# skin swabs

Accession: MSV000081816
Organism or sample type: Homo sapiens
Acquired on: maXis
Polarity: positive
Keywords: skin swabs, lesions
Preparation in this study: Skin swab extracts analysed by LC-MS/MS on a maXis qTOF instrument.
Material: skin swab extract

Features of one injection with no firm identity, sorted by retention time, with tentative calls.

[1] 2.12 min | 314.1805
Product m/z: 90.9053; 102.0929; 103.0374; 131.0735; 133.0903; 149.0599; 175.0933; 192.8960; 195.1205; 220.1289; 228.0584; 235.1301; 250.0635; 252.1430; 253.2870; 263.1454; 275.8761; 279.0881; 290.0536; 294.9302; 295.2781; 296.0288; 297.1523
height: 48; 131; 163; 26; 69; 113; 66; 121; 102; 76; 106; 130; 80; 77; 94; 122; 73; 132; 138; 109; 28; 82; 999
ann: -; -; C4H7O3+; -; -; C9H9O2+; -; -; C8H19O5+; -; -; -; -; C10H22NO6+ (C2H6O2 lost); -; -; -; -; -; -; -; -; C12H25O8+ (NH3 lost)
ID: Ion C12H28NO8+, likely [M+NH4]+ of C12H24O8; structure open. A better scan would help confirm this.

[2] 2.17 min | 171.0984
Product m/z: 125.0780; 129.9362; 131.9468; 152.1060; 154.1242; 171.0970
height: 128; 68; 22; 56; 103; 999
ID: The ion is C7H16NaO3+. Another ion of the same compound would help confirm this.

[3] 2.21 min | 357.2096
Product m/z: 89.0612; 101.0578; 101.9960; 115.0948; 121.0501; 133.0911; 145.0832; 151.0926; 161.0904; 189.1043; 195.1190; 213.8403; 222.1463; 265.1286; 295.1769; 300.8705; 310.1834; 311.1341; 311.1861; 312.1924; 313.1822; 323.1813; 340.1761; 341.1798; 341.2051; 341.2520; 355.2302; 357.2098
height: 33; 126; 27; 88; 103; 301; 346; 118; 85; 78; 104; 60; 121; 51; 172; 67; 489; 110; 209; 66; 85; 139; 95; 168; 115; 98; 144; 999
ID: Tentative composition C15H33O9+. Another ion of the same compound would help confirm this. Much of the strong signal is not assigned to this ion.

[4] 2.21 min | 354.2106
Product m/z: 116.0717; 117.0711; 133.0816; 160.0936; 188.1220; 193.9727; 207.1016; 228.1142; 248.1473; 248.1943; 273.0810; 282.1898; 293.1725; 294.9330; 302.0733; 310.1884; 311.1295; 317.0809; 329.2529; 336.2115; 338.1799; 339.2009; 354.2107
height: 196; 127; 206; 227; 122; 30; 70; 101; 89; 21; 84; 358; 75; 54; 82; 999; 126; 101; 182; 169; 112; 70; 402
ann: C5H10NO2+; C9H9+; -; -; -; -; C12H15O3+; -; C11H22NO5+; -; -; C12H28NO6+ (C3H4O2 lost); -; -; -; C13H28NO7+ (C2H4O lost); -; -; -; -; C14H28NO8+ (CH4 lost); -; C15H32NO8+ (precursor)
ID: Ion C15H32NO8+, likely [M+H]+ of C15H31NO8; structure open. A better scan would help confirm this.

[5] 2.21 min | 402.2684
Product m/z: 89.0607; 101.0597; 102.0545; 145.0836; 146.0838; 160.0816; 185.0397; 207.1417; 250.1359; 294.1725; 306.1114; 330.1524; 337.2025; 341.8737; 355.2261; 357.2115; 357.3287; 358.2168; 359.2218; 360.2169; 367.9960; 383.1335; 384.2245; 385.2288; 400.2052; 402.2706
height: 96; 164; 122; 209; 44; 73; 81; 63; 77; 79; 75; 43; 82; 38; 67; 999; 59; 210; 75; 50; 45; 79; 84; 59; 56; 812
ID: Losses from the precursor: C2H7N to 357.2115. By mass alone: 102.0545 C4H8NO2+, 89.0607 C4H9O2+. Candidate ion formulas, none certain: C21H40NO4S+ (65% of fragment height). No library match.

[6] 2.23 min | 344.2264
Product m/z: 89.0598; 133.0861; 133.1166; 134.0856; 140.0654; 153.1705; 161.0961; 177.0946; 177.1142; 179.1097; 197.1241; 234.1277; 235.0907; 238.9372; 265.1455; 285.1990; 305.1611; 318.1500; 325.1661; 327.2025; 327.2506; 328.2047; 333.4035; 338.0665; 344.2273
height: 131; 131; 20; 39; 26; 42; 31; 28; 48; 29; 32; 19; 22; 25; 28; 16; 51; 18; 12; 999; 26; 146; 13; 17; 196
ann: C4H9O2+; C6H13O3+; -; -; -; -; -; -; -; -; -; -; -; -; -; -; -; -; -; C14H31O8+ (NH3 lost); -; -; -; -; C14H34NO8+ (precursor)
ID: C14H30O8, seen as [M+NH4]+; assigned to heptaethylene glycol, OCCOCCOCCOCCOCCOCCOCCO. A better scan would help confirm this.
Ranked candidates for C14H30O8 [M+NH4]+: heptaethylene glycol, OCCOCCOCCOCCOCCOCCOCCO 0.91; not listed 0.09

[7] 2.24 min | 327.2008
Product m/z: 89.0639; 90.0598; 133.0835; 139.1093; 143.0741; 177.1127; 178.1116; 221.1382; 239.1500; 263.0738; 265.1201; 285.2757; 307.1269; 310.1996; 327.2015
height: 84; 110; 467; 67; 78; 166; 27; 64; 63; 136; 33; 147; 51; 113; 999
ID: The ion is C14H31O8+.

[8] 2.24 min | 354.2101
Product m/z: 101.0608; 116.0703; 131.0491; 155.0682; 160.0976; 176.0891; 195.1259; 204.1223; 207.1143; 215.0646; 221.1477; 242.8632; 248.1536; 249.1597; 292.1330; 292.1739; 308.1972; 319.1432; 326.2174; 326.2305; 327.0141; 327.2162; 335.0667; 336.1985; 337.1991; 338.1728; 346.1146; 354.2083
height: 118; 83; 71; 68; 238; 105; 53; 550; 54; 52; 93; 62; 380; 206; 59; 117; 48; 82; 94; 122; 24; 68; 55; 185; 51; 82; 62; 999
ann: C5H9O2+; C5H10NO2+; C9H7O+; C8H11O3+; C7H14NO3+; -; -; C9H18NO4+; -; -; -; -; -; -; -; C13H26NO6+ (C2H6O2 lost); -; -; C14H32NO7+ (CO lost); -; -; -; -; C15H30NO7+ (H2O lost); -; -; -; C15H32NO8+ (precursor)
ID: Ion C15H32NO8+, likely [M+H]+ of C15H31NO8; structure open. A better scan would help confirm this.

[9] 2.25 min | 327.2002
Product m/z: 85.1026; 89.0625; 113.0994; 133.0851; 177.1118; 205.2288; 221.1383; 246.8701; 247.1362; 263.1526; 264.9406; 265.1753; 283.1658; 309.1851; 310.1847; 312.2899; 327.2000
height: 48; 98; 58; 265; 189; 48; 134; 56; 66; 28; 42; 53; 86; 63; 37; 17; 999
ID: Likely heptaethylene glycol, OCCOCCOCCOCCOCCOCCOCCO (C14H30O8, [M+H]+).

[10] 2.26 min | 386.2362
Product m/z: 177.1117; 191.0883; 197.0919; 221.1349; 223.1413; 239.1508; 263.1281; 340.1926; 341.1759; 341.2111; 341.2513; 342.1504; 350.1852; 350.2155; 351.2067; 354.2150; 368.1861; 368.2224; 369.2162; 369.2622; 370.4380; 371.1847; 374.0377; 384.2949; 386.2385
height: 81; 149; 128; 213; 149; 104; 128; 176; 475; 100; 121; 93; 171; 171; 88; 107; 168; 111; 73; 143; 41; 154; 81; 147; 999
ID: Tentative composition C20H33N3NaO3+. A better scan would help confirm this.

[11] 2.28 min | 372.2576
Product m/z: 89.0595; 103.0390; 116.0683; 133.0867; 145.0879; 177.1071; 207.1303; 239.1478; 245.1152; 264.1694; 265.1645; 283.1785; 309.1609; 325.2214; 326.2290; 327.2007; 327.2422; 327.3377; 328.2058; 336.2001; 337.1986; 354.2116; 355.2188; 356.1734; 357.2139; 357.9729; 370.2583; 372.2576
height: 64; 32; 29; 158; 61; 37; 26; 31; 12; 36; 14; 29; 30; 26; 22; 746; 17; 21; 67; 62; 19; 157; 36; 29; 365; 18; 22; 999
ann: C4H9O2+; C4H7O3+; -; C6H13O3+; -; -; -; C10H23O6+; -; -; -; -; -; -; -; C14H31O8+ (C2H7N lost); -; -; -; -; -; -; -; -; -; -; -; C16H38NO8+ (precursor)
ID: Tentative composition C16H38NO8+. This spectrum alone may not be enough to confirm it.

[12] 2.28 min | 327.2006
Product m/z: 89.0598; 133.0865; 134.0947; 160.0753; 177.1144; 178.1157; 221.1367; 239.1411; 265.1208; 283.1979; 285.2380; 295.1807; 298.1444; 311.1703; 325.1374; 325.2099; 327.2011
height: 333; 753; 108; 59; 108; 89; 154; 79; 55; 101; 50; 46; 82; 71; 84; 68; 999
ann: C4H9O2+; C6H13O3+; -; -; -; -; C10H21O5+; -; -; -; -; -; -; C13H27O8+ (CH4 lost); -; -; C14H31O8+ (precursor)
ID: Likely heptaethylene glycol, OCCOCCOCCOCCOCCOCCOCCO (C14H30O8, [M+H]+). Class: Organooxygen compounds.
Ranked candidates for C14H30O8 [M+H]+: heptaethylene glycol, OCCOCCOCCOCCOCCOCCOCCO 0.84; not listed 0.16

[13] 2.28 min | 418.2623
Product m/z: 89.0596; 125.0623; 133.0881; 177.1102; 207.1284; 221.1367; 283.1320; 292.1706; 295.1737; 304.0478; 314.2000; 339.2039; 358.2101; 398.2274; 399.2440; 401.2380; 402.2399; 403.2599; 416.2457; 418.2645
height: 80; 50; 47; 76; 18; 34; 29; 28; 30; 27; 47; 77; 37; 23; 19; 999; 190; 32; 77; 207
ann: C4H9O2+; -; -; C8H17O4+; -; -; -; -; -; -; -; C15H31O8+ (C2H9NO2 lost); -; -; -; C17H37O10+ (NH3 lost); -; -; -; C17H40NO10+ (precursor)
ID: Ion C17H40NO10+, likely [M+NH4]+ of C17H36O10; structure open. Class: Glycerolipids.
Ranked candidates for C17H36O10 [M+NH4]+: OCCOCCOCCOCCOCC(O)COCCOCCOCCO (in silico) 0.06; OCCOCCOCCOCCOCCOCC(O)COCCOCCO (in silico) 0.05; not listed 0.89

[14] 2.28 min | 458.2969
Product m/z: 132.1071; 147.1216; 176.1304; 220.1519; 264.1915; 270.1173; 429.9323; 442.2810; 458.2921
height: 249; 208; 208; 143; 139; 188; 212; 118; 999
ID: Tentative composition C20H44NO10+. A better scan would help confirm this.

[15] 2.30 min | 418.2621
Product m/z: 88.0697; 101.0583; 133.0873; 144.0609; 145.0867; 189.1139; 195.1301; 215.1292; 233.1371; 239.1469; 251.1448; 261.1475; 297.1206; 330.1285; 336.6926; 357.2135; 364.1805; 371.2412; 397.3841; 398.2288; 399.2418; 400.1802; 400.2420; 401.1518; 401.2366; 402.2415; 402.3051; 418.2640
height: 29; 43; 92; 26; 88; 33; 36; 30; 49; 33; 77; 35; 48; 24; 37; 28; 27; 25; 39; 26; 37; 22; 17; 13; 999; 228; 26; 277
ann: -; C5H9O2+; C6H13O3+; -; C7H13O3+; -; -; -; -; -; -; -; -; -; -; -; -; -; -; -; -; -; -; -; C17H37O10+ (NH3 lost); -; -; C17H40NO10+ (precursor)
ID: Ion C17H40NO10+, likely [M+NH4]+ of C17H36O10; structure open.
Ranked candidates for C17H36O10 [M+NH4]+: OCCOCCOCCOCCOCC(O)COCCOCCOCCO (in silico) 0.06; OCCOCCOCCOCCOCCOCC(O)COCCOCCO (in silico) 0.05; not listed 0.89

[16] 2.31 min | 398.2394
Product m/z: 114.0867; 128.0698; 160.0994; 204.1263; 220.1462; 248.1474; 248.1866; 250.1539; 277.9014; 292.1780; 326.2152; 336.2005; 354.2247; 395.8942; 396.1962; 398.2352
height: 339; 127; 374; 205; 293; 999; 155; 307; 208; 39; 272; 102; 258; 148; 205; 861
ann: -; C6H10NO2+; -; -; -; C11H22NO5+; C12H26NO4+; -; -; -; C14H32NO7+ (C3H4O2 lost); C15H30NO7+ (C2H6O2 lost); -; -; -; C17H36NO9+ (precursor)
ID: Ion C17H36NO9+, likely [M+H]+ of C17H35NO9; structure open. A better scan would help confirm this.

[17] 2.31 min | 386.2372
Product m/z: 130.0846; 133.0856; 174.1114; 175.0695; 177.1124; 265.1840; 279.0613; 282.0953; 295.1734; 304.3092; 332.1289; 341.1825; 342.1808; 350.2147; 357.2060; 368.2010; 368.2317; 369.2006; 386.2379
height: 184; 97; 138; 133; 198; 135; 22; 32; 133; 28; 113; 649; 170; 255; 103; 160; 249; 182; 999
ann: C6H12NO2+; -; C8H16NO3+; -; -; -; -; -; -; -; -; C18H26N2NaO3+ (C2H7N lost); C17H25N3NaO3+ (C3H8 lost); -; -; -; C20H31N3NaO2+ (H2O lost); -; C20H33N3NaO3+ (precursor)
ID: Tentative composition C20H33N3NaO3+. A better scan would help confirm this.

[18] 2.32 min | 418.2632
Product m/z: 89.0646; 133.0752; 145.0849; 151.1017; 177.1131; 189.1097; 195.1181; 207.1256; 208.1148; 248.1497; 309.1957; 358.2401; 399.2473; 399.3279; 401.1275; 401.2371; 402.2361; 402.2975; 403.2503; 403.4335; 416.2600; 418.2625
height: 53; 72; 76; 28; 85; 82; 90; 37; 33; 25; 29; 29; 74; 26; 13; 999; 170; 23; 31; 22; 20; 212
ann: -; -; C7H13O3+; -; C8H17O4+; C9H17O4+; C15H15+; -; -; -; -; -; -; -; -; C17H37O10+ (NH3 lost); C16H36NO10+ (CH4 lost); -; -; -; -; -
ID: Ion C17H40NO10+, likely [M+NH4]+ of C17H36O10; structure open.
Ranked candidates for C17H36O10 [M+NH4]+: OCCOCCOCCOCCOCC(O)COCCOCCOCCO (in silico) 0.06; OCCOCCOCCOCCOCCOCC(O)COCCOCCO (in silico) 0.05; not listed 0.89

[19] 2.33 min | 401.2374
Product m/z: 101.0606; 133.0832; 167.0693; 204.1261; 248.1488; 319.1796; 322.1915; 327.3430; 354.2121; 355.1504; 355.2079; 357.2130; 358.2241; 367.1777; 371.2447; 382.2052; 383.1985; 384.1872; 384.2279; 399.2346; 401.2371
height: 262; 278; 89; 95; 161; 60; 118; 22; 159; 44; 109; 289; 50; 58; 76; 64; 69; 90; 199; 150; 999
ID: Tentative composition C17H37O10+. Another ion of the same compound would help confirm this.
